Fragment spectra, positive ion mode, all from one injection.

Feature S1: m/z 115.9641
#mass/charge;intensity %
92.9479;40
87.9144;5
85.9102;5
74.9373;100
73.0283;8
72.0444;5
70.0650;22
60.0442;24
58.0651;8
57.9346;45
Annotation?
Probably not a sample metabolite as such: nickel adduct ion, NiC2H4NO+. (p = 0.86). Retention 631 s.

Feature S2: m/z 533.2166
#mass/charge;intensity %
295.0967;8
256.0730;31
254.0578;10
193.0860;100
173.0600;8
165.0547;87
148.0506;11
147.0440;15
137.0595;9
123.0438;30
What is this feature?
Small ions: 137.0595 C8H9O2+, 123.0438 C7H7O2+. No formula scored well. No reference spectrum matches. Retention 640 s.

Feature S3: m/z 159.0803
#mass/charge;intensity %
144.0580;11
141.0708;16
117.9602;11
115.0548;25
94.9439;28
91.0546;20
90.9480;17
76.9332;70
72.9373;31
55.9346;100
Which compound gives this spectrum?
Likely inorganic or metal-containing ion. (p = 0.80). Retention 633 s.

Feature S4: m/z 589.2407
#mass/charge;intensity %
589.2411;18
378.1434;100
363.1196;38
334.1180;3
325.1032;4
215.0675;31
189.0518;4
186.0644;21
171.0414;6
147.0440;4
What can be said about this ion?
Tentative formulas, best first: C32H38NaO9+ (score 0.53, explains 95%). The first would be C32H38O9 as [M+Na]+. Under C32H38NaO9+: peaks explained: 363.1196 C20H20NaO5+, 325.1032 C17H18NaO5+, 215.0675 C11H12NaO3+, 189.0518 C9H10NaO3+, 171.0414 C9H8NaO2+. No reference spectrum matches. Retention 627 s.

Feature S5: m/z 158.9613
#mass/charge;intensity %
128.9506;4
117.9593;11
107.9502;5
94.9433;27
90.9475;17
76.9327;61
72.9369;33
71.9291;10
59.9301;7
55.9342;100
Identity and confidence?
Likely inorganic or metal-containing ion. (p = 0.80). Retention 643 s.

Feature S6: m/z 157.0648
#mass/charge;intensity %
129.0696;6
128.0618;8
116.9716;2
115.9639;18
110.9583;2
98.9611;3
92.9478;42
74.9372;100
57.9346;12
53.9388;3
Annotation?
Ion formula C11H9O+; adduct and structure open. Another ion of the same compound would help confirm this. Some main peaks are unassigned, so the spectrum may be mixed. Retention 636 s.

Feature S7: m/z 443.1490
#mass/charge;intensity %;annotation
237.0934;5;
219.0827;5;
201.0925;7;
187.0766;6;
161.0608;12;
149.0608;7;
147.0451;7;
131.0499;13;
123.0447;100;C7H7O2+
103.0547;18;C8H7+
What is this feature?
Ion formula probably C27H23O6+. Another ion of the same compound would help confirm this. (p = 0.78). Retention 643 s.

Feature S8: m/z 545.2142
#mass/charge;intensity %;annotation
545.2136;18;C30H34NaO8+ (precursor)
375.1440;4;C20H23O7+
334.1170;100;C19H19NaO4+•
319.0938;32;C18H16NaO4+
293.0808;5;C18H13O4+
279.0660;2;
189.0520;3;
186.0647;21;C10H11NaO2+•
185.0598;4;
171.0413;18;C9H8NaO2+
What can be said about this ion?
Likely formula C30H34O8 ([M+Na]+, ion C30H34NaO8+). (p = 0.83). Retention 633 s.

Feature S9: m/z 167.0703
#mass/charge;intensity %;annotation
139.0388;6;C7H7O3+ loss of C2H4
121.0281;7;C7H5O2+ loss of C2H6O
111.0438;100;C6H7O2+ loss of C3H4O
102.9699;13;
102.9478;6;
95.0489;19;C6H7O+ loss of C3H4O2
93.0332;15;C6H5O+ loss of C3H6O2
84.9594;94;
65.0384;64;C5H5+
56.9646;22;
What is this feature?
Likely formula C9H10O3 ([M+H]+, ion C9H11O3+). (p = 0.79). Retention 636 s.

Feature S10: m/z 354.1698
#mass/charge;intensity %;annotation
313.1324;59;
121.1013;32;C9H13+
109.1012;32;C8H13+
107.0854;33;C8H11+
96.0889;37;
95.0854;79;C7H11+
93.0698;50;C7H9+
81.0698;100;C6H9+
79.0542;30;C6H7+
67.0541;77;C5H7+
Which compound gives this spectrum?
Ion formula probably C21H24NO4+. Another ion of the same compound would help confirm this. (p = 0.51). Retention 635 s.

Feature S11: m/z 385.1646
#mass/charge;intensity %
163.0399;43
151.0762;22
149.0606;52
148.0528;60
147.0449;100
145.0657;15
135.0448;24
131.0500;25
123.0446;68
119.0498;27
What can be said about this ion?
Ion formula probably C22H25O6+. A better scan would help confirm this. Retention 642 s.

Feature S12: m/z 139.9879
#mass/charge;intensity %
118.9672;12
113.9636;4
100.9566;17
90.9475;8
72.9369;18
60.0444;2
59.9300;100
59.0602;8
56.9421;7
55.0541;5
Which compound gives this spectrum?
Likely inorganic or metal-containing ion. (p = 0.80). Retention 632 s.

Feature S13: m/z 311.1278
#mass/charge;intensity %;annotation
201.0913;24;C13H13O2+
163.0755;44;C10H11O2+
148.0521;39;C9H8O2+•
147.0442;89;C9H7O2+
137.0599;54;C8H9O2+
131.0493;30;C9H7O+
123.0441;100;C7H7O2+
119.0493;26;C8H7O+
107.0492;37;C7H7O+
103.0543;34;C8H7+
What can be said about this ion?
Likely formula C19H18O4 ([M+H]+, ion C19H19O4+). (p = 0.85). Retention 635 s.

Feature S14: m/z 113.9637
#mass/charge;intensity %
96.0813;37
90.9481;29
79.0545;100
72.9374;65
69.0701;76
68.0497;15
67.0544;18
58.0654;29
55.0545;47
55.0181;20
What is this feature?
No formula scored well. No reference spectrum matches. Retention 634 s.

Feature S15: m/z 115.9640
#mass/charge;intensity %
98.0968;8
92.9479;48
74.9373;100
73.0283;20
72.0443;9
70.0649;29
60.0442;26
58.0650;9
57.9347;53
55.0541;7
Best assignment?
Probably not a sample metabolite as such: nickel adduct ion, NiC2H4NO+. (p = 0.86). Retention 638 s.

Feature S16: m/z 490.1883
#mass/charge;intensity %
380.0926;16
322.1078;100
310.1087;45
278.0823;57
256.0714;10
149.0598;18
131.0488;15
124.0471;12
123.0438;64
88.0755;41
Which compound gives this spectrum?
Small ions: 123.0438 C7H7O2+, 88.0755 C4H10NO+. No formula scored well. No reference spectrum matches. Retention 635 s.

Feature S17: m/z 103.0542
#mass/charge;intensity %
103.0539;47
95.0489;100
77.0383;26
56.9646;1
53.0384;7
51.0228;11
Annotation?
Ion formula C8H7+; adduct and structure open. Some main peaks are unassigned, so the spectrum may be mixed. Retention 629 s.

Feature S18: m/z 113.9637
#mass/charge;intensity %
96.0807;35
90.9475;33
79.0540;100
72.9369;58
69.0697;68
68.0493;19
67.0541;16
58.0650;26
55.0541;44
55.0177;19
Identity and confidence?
No formula scored well. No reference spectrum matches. Retention 642 s.

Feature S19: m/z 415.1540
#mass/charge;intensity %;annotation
267.1016;24;C17H15O3+
237.0910;22;C16H13O2+
227.0705;75;C14H11O3+
219.0808;22;C16H11O+
201.0911;22;C13H13O2+
187.0753;100;C12H11O2+
169.0648;26;C12H9O+
163.0388;22;C9H7O3+
161.0960;46;C11H13O+
161.0597;39;C10H9O2+
Which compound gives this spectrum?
Ion formula probably C26H23O5+. (p = 0.56). Retention 639 s.

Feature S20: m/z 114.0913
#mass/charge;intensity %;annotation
114.0919;100;C6H12NO+ (precursor)
96.0811;30;C6H10N+ loss of H2O
90.9481;26;
79.0545;74;C6H7+ loss of H2O + NH3
72.9373;57;
69.0701;56;C5H9+ loss of CH3NO
67.0544;15;C5H7+ loss of CH5NO
58.0653;18;C3H8N+ loss of C3H4O
55.0544;40;C4H7+ loss of C2H5NO
55.0180;16;C3H3O+ loss of C3H9N
Which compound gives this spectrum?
Likely formula C6H11NO ([M+H]+, ion C6H12NO+). (p = 0.79). Retention 633 s.
Structure candidates, most likely first: Caprolactam, OC1=NCCCCC1 as [M+H]+, p=0.12; Aminocaproic acid, NCCCCCC(=O)O as [M+H-H2O]+, p=0.04; Leucine, CC(C)CC(N)C(=O)O as [M+H-H2O]+, p=0.04; 3-iminohexan-2-one, CCCC(=N)C(C)=O as [M+H]+, p=0.03; not listed, p=0.77

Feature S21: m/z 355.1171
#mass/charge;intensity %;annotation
314.1343;100;
271.1159;41;
270.1125;14;
207.0648;17;C11H11O4+
205.0857;44;C12H13O3+
179.0338;29;C9H7O4+
163.0387;28;C9H7O3+
151.0386;21;C8H7O3+
132.0565;47;C9H8O+•
131.0487;26;C9H7O+
Annotation?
Ion formula probably C20H19O6+. (p = 0.69). Retention 627 s.

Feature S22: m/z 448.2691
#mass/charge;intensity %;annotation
201.0910;19;C13H13O2+
177.0913;50;C11H13O2+
175.0755;24;C11H11O2+
165.0547;15;C9H9O3+
163.0754;27;C10H11O2+
151.0753;44;C9H11O2+
149.0597;59;C9H9O2+
147.0441;79;C9H7O2+
137.0597;19;C8H9O2+
123.0439;100;C7H7O2+
What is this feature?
Likely formula C25H34O6 ([M+NH4]+, ion C25H38NO6+). (p = 0.89). Retention 637 s.

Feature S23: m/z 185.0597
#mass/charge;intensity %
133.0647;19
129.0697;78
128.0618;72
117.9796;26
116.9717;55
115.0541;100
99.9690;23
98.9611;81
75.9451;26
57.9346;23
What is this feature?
Ion formula probably C12H9O2+. Retention 628 s.

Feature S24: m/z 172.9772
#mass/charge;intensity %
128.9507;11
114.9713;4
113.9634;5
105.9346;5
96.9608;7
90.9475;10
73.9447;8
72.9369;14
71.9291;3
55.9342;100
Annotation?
Likely inorganic or metal-containing ion. (p = 0.80). Retention 643 s.

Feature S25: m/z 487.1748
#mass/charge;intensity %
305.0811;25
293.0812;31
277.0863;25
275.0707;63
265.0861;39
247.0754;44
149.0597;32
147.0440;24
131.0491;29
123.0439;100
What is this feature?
Small ions: 123.0439 C7H7O2+. No formula scored well. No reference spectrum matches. Retention 633 s.

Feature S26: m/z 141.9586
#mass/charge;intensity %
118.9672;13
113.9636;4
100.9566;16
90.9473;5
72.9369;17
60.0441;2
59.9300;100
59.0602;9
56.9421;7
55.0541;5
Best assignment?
Likely inorganic or metal-containing ion. (p = 0.80). Retention 633 s.

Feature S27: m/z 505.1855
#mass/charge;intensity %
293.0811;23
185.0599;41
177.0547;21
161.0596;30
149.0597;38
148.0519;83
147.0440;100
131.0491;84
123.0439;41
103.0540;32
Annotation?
Probably not a sample metabolite as such: calcium adduct ion, CaC17H39NO11S+. (p = 0.62). Retention 643 s.

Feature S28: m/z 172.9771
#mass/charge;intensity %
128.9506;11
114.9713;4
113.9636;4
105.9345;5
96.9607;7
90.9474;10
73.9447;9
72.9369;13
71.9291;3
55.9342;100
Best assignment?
Likely inorganic or metal-containing ion. (p = 0.80). Retention 639 s.

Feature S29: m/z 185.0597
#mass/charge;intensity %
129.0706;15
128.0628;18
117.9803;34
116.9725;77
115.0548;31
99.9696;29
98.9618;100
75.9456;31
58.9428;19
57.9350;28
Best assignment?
Ion formula probably C12H9O2+. May be an in-source fragment. Some main peaks are unassigned, so the spectrum may be mixed. Retention 632 s.

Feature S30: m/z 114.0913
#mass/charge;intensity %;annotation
114.0911;100;C6H12NO+ (precursor)
96.0805;33;C6H10N+ loss of H2O
90.9474;28;
79.0540;83;C6H7+ loss of H2O + NH3
72.9369;54;
69.0696;58;C5H9+ loss of CH3NO
67.0540;16;C5H7+ loss of CH5NO
58.0649;19;C3H8N+ loss of C3H4O
55.0541;38;C4H7+ loss of C2H5NO
55.0177;15;C3H3O+ loss of C3H9N
What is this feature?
Likely formula C6H11NO ([M+H]+, ion C6H12NO+). (p = 0.79). Retention 626 s.
Structure candidates, most likely first: Caprolactam, OC1=NCCCCC1 as [M+H]+, p=0.12; Aminocaproic acid, NCCCCCC(=O)O as [M+H-H2O]+, p=0.04; Leucine, CC(C)CC(N)C(=O)O as [M+H-H2O]+, p=0.04; 3-iminohexan-2-one, CCCC(=N)C(C)=O as [M+H]+, p=0.03; not listed, p=0.77

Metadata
Source: Piper
Acquired on: Orbitrap ID-X
Preparation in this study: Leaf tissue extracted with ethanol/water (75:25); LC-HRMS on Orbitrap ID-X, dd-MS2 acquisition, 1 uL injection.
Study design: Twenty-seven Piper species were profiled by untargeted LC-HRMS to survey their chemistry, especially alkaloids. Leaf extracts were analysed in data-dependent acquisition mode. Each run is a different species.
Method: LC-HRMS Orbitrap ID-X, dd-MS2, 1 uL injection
Extract: ethanol/water 75:25
Material: leaf
Title: Piper Plants LC-HRMS Screening
Keywords: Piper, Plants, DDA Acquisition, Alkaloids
